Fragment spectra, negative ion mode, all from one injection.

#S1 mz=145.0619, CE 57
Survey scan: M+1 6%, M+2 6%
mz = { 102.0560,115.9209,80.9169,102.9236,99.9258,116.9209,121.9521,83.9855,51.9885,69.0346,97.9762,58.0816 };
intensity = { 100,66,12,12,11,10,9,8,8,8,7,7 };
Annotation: Likely formula C5H10N2O3 ([M-H]-, ion C5H9N2O3-). Much of the strong signal is not assigned to this ion. Retention time: 250 s.

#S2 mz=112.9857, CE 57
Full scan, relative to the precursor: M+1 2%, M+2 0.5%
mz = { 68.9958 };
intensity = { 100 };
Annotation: Tentatively Trifluoroacetic acid, O=C(O)C(F)(F)F (C2HF3O2, [M-H]-). Likely class: Carboxylic acids and derivatives. This scan alone may not settle the call. Retention time: 235 s.
Fragment ions: 68.9958: CF3- loss of CO2
Candidates for C2HF3O2 [M-H]-, with the chance of each: Trifluoroacetic acid, O=C(O)C(F)(F)F 55%; 2,2-difluoro-2-hydroxyacetyl fluoride, O=C(F)C(O)(F)F 6%; difluoromethyl carbonofluoridate, O=C(F)OC(F)F 3%; not listed 36%

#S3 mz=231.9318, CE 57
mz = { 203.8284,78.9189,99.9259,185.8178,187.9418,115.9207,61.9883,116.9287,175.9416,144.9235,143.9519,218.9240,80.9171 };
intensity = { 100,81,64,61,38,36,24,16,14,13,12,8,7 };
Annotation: Reads as inorganic or metal-containing ion. Retention time: 252 s.

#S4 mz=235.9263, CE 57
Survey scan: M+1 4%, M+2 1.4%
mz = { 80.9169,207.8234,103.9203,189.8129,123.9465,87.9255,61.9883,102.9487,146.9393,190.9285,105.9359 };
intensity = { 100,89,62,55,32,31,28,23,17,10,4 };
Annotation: Reads as inorganic or metal-containing ion. Retention time: 254 s.

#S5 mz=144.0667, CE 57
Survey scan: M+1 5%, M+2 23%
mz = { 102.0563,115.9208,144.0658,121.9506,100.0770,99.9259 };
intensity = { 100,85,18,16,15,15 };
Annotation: Likely formula C6H11NO3 ([M-H]-, ion C6H10NO3-). Retention time: 251 s.

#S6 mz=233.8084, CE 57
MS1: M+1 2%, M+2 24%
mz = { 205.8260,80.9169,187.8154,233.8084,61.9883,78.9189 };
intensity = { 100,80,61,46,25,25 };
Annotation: Reads as inorganic or metal-containing ion. Retention time: 254 s.

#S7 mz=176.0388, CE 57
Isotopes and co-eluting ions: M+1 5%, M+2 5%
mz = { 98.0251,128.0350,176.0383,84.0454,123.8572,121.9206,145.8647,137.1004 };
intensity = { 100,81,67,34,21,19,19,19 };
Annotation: [M-H]- of C6H11NO3S, probably N-formyl-l-methionine, CSCCC(NC=O)C(=O)O. Likely class: Carboxylic acids and derivatives. Retention time: 234 s.
Fragment ions: 84.0454: C4H6NO- loss of C2H4O2S; 98.0251: C4H4NO2- loss of C2H6OS; 128.0350: C5H6NO3- loss of CH4S; 176.0383: precursor
Candidates for C6H11NO3S [M-H]-, with the chance of each: N-formyl-l-methionine, CSCCC(NC=O)C(=O)O 72%; not listed 28%

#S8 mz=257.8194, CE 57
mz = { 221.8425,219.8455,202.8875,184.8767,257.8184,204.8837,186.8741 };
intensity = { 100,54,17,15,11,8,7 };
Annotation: Reads as inorganic or metal-containing ion. Retention time: 240 s.

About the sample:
Source given for the study: Eggerthella lenta
MS platform: Thermo Q Exactive HF hybrid Orbitrap
This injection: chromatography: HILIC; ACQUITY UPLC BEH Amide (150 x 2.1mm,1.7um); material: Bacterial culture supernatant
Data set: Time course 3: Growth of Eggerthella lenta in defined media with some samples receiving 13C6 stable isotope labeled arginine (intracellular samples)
